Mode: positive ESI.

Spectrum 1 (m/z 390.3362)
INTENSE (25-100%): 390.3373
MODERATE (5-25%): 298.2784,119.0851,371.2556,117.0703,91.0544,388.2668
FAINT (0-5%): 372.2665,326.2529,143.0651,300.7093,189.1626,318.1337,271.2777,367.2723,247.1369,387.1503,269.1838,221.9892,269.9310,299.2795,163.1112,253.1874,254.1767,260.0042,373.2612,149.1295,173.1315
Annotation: Fragments with one fitting formula: 119.0851 C9H11+, 117.0703 C9H9+, 91.0544 C7H7+. Observed at 5.3 min.

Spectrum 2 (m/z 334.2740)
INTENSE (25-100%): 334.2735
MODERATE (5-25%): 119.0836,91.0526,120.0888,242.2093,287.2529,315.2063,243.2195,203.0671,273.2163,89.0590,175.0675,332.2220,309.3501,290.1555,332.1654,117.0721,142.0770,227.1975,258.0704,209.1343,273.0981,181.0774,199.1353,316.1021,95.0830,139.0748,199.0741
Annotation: Ion formula C21H36NO2+; adduct and structure open. Observed at 4.2 min.

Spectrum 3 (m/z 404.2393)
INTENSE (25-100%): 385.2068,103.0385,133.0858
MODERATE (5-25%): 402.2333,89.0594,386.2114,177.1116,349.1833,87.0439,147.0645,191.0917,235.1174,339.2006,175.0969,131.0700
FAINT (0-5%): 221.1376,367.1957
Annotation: Fragments with one fitting formula: 103.0385 C4H7O3+, 89.0594 C4H9O2+, 87.0439 C4H7O2+. Observed at 2.5 min.

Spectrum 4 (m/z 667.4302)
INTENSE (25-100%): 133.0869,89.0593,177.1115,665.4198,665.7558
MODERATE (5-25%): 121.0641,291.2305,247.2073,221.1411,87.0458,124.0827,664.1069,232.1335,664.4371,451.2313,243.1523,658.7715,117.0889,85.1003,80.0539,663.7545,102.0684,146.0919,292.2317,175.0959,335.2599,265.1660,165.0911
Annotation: Fragments with one fitting formula: 146.0919 C5H12N3O2+, 89.0593 C4H9O2+, 85.1003 C6H13+. Observed at 6.1 min.

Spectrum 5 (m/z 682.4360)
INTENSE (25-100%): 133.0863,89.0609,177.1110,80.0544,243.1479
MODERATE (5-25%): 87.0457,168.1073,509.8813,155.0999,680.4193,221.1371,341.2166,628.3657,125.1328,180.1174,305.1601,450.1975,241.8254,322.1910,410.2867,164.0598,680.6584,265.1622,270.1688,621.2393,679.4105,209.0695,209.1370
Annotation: Fragments with one fitting formula: 125.1328 C9H17+. Observed at 4.4 min.

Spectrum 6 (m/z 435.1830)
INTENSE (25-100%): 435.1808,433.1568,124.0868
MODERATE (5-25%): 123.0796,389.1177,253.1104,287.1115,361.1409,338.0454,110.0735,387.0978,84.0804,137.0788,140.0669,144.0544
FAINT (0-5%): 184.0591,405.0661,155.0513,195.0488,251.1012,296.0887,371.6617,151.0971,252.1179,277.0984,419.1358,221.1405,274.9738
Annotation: Fragments with one fitting formula: 84.0804 C5H10N+. Observed at 1.9 min.

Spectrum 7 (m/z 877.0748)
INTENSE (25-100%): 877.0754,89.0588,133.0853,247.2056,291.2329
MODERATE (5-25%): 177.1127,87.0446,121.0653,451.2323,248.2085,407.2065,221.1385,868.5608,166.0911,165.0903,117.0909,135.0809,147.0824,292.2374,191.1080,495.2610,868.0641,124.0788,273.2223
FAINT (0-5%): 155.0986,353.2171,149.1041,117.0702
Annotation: Fragments with one fitting formula: 121.0653 C8H9O+, 89.0588 C4H9O2+, 87.0446 C4H7O2+. Observed at 6.1 min.

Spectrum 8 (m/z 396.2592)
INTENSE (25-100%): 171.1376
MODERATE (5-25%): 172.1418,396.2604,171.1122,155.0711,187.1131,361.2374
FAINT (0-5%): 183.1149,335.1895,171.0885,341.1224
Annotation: Ion C18H38NO8+, likely [M+NH4]+ of C18H34O8; structure open. This ion alone may not settle the call. Observed at 4.9 min.

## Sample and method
Species: Homo sapiens
Acquired on: maXis
Study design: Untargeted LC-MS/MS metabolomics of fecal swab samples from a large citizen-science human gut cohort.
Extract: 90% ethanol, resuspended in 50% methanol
Material: feces
Study: AmericanGut3K dataset
